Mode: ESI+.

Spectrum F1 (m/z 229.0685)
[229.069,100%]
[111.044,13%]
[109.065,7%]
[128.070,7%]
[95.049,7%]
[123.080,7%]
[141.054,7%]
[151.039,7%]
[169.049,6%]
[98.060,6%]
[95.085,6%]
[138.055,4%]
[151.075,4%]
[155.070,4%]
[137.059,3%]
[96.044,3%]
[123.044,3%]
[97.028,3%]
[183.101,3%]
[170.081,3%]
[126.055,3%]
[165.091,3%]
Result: Tentative composition C8H14NaO6+. This ion alone may not settle the call. (p = 0.73). tR 1.9 min.
Peak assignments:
95.049 C6H7O+
97.028 C5H5O2+
109.065 C7H9O+
111.044 C6H7O2+
123.044 C7H7O2+
137.059 C8H9O2+ (loss of H5NaO4)
141.054 C7H9O3+ (loss of CH5NaO3)
151.039 C8H7O3+ (loss of H7NaO3)
155.070 C8H11O3+ (loss of H3NaO3)
169.049 C8H9O4+ (loss of H5NaO2)
229.069 C8H14NaO6+ (precursor)

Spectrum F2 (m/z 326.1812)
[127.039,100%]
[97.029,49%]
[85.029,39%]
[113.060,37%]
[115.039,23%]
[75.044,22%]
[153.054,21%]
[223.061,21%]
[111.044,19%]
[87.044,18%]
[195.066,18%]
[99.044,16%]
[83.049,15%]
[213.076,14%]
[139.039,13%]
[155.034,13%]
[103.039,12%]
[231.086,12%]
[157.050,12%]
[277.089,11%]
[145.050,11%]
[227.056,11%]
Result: Tentative composition C13H28NO8+. (p = 0.67). tR 2.0 min.
Peak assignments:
75.044 C3H7O2+
83.049 C5H7O+
85.029 C4H5O2+
87.044 C4H7O2+
97.029 C5H5O2+
99.044 C5H7O2+
103.039 C4H7O3+
111.044 C6H7O2+
113.060 C6H9O2+
115.039 C5H7O3+
127.039 C6H7O3+
139.039 C7H7O3+
145.050 C6H9O4+
153.054 C8H9O3+
155.034 C7H7O4+
157.050 C7H9O4+
195.066 C10H11O4+
213.076 C10H13O5+
231.086 C10H15O6+ (loss of C3H13NO2)

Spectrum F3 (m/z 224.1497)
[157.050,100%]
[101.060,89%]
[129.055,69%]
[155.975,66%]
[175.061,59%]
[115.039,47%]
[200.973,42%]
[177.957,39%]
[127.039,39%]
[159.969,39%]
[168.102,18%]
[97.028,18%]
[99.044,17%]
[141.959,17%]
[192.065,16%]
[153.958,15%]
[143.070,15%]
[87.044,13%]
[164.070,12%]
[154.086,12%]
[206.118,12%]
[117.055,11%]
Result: Likely inorganic or metal-containing ion. A better scan would help confirm this. (p = 0.78). tR 2.1 min.

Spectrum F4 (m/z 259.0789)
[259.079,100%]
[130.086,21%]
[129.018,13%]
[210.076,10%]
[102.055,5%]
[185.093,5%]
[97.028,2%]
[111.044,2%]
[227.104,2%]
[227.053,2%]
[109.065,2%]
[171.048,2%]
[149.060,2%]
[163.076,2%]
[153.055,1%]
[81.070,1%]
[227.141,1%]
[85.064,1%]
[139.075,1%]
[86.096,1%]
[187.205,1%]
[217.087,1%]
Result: Tentative composition C9H16NaO7+. This ion alone may not settle the call. tR 2.1 min.

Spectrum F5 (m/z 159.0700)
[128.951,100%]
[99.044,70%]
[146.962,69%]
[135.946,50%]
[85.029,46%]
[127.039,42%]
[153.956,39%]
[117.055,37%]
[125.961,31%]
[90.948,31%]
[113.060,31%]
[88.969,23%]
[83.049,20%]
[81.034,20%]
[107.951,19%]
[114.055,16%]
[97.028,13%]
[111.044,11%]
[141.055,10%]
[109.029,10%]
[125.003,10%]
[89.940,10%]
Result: Likely inorganic or metal-containing ion. A better scan would help confirm this. (p = 0.78). tR 2.2 min.

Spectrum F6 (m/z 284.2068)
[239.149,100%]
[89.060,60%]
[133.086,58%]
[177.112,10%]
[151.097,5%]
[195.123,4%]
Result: [M+NH4]+ of C12H26O6; best candidate, uncertain: 3,6,9,12,15-Pentaoxaheptadecan-1-ol, CCOCCOCCOCCOCCOCCO. (p = 0.55). tR 2.4 min.
Chance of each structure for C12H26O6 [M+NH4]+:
3,6,9,12,15-Pentaoxaheptadecan-1-ol, CCOCCOCCOCCOCCOCCO, p=55%
not listed, p=45%
Peak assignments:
89.060 C4H9O2+
133.086 C6H13O3+
151.097 C6H15O4+
239.149 C10H23O6+ (loss of C2H7N)

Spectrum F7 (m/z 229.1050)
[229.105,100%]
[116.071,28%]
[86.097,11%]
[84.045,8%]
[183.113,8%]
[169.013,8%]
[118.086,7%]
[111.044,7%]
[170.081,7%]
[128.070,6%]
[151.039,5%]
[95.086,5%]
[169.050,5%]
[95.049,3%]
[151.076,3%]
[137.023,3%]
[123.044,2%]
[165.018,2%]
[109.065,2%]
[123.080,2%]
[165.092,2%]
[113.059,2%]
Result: Low-mass fragments fit 118.086 C5H12NO2+, 111.044 C6H7O2+, 86.097 C5H12N+, 84.045 C4H6NO+. Often a marker: 86.097 (leucine or isoleucine immonium), 84.045 (glutamate or glutamine fragment); isomers are possible. tR 2.4 min.

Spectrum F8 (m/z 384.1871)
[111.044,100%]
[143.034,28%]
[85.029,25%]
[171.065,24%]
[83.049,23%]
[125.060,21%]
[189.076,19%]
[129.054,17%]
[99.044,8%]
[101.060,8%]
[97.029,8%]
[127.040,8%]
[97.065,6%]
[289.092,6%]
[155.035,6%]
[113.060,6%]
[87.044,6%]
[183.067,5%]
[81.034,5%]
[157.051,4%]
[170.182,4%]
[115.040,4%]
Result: Ion C15H30NO10+, likely [M+NH4]+ of C15H26O10; structure open. A better scan would help confirm this. (p = 0.76). tR 2.4 min.
Peak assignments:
81.034 C5H5O+
83.049 C5H7O+
85.029 C4H5O2+
87.044 C4H7O2+
97.029 C5H5O2+
97.065 C6H9O+
99.044 C5H7O2+
101.060 C5H9O2+
111.044 C6H7O2+
113.060 C6H9O2+
115.040 C5H7O3+
125.060 C7H9O2+
127.040 C6H7O3+
129.054 C6H9O3+
143.034 C6H7O4+
155.035 C7H7O4+
171.065 C8H11O4+
189.076 C8H13O5+
289.092 C12H17O8+ (loss of C3H13NO2)

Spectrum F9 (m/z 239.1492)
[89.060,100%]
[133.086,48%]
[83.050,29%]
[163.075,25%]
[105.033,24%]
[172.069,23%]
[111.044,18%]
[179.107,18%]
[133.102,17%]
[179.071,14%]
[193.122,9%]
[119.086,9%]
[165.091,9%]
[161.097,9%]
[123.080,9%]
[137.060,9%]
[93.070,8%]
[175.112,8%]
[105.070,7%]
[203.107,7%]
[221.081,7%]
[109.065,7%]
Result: Tentatively pentaethylene glycol, OCCOCCOCCOCCOCCO or a related isomer (C10H22O6, [M+H]+). (p = 0.57). tR 2.5 min.
Chance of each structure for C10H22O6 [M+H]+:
pentaethylene glycol, OCCOCCOCCOCCOCCO, p=43%
not listed, p=57%
Peak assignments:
83.050 C5H7O+
89.060 C4H9O2+
93.070 C7H9+
105.033 C7H5O+
105.070 C8H9+
109.065 C7H9O+
111.044 C6H7O2+
119.086 C9H11+
123.080 C8H11O+
133.086 C6H13O3+
137.060 C8H9O2+

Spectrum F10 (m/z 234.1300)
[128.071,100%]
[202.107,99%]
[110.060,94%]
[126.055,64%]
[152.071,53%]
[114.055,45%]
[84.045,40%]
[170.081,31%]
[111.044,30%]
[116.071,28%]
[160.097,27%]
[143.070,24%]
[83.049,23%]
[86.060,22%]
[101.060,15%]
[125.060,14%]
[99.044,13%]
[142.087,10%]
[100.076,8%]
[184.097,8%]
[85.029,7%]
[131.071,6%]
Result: Unassigned. tR 2.5 min.

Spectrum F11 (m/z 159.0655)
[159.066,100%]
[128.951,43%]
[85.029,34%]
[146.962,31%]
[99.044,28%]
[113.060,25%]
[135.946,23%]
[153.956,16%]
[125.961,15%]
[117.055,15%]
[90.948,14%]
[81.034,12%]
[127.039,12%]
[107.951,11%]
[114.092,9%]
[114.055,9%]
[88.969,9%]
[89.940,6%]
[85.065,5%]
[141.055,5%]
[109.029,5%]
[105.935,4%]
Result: Ion C7H11O4+, likely [M+H]+ of C7H10O4; structure open. tR 2.6 min.

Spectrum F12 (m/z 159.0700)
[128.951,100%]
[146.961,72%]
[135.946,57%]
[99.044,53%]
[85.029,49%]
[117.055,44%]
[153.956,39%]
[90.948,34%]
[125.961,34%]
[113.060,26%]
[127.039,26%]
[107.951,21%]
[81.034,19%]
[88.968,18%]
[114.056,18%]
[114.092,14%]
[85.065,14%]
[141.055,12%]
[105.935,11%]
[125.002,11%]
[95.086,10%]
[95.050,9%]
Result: Likely inorganic or metal-containing ion. A better scan would help confirm this. (p = 0.78). tR 2.7 min.

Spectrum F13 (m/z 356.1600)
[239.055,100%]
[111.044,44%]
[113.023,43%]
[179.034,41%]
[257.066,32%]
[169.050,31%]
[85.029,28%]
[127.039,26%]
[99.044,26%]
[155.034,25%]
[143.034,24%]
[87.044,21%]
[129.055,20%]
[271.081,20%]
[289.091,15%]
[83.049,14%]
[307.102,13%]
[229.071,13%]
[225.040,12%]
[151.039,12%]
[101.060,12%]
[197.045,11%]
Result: Low-mass fragments fit 169.050 C8H9O4+, 155.034 C7H7O4+, 143.034 C6H7O4+, 129.055 C6H9O3+, 127.039 C6H7O3+, 113.023 C5H5O3+, 111.044 C6H7O2+, 101.060 C5H9O2+, 99.044 C5H7O2+, 87.044 C4H7O2+, 85.029 C4H5O2+, 83.049 C5H7O+. tR 2.7 min.

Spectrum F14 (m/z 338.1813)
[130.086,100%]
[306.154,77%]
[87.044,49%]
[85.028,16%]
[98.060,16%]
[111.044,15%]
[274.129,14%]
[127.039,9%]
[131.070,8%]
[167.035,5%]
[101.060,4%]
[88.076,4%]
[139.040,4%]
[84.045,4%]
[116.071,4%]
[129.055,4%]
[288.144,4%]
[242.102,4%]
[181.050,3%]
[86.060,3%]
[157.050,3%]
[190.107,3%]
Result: Ion C14H28NO8+, likely [M+H]+ of C14H27NO8; structure open. A better scan would help confirm this. (p = 0.82). tR 2.7 min.
Peak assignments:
85.028 C4H5O2+
87.044 C4H7O2+
88.076 C4H10NO+
98.060 C5H8NO+
101.060 C5H9O2+
111.044 C6H7O2+
127.039 C6H7O3+
130.086 C6H12NO2+
131.070 C6H11O3+
139.040 C7H7O3+
167.035 C8H7O4+
274.129 C12H20NO6+ (loss of C2H8O2)
306.154 C13H24NO7+ (loss of CH4O)

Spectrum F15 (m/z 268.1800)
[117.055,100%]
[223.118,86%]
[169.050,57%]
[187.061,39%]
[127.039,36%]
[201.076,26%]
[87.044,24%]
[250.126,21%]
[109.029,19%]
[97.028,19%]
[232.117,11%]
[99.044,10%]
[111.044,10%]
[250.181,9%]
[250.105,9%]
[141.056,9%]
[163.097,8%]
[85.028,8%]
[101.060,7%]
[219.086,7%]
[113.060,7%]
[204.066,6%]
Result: Unassigned. tR 2.8 min.

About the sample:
Source given for the study: environmental samples
Mass spectrometer: Q Exactive
Preparation in this study: Water samples extracted by solid-phase extraction (PPL), analyzed by LC-MS/MS on a Q Exactive, positive-mode data-dependent acquisition.
This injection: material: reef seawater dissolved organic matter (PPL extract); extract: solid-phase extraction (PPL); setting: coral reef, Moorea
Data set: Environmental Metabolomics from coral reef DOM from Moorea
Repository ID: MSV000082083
